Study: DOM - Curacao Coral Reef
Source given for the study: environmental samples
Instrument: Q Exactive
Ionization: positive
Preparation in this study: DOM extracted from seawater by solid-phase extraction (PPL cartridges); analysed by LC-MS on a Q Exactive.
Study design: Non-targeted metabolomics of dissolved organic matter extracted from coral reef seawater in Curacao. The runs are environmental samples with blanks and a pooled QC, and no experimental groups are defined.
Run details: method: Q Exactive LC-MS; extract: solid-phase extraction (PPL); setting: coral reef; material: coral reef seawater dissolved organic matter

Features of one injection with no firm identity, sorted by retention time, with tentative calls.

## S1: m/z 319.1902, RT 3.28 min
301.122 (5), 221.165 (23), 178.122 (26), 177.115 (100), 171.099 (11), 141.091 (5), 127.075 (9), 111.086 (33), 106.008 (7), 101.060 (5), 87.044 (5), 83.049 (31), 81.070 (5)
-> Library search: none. No confident formula. Fragments with one fitting formula: 141.091 C8H13O2+, 127.075 C7H11O2+, 101.060 C5H9O2+, 87.044 C4H7O2+, 83.049 C5H7O+.

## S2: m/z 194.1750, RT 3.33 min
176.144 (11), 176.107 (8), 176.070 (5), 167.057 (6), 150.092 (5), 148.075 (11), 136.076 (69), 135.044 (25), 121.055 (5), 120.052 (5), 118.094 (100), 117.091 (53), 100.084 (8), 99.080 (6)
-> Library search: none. No confident formula.

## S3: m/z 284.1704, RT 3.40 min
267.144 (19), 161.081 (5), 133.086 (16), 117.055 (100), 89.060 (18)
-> [M+NH4]+ of C11H22O7; best candidate, uncertain: COC(=O)COCCOCCOCCOCCO. Class: Carboxylic acids and derivatives.
Annotated peaks: m/z 89.060 C4H9O2+ (C7H17NO5 lost); m/z 117.055 C5H9O3+ (C6H17NO4 lost); m/z 133.086 C6H13O3+ (C5H13NO4 lost); m/z 267.144 C11H23O7+ (NH3 lost)
Ranked candidates for C11H22O7 [M+NH4]+: COC(=O)COCCOCCOCCOCCO, p=69%; other, p=31%
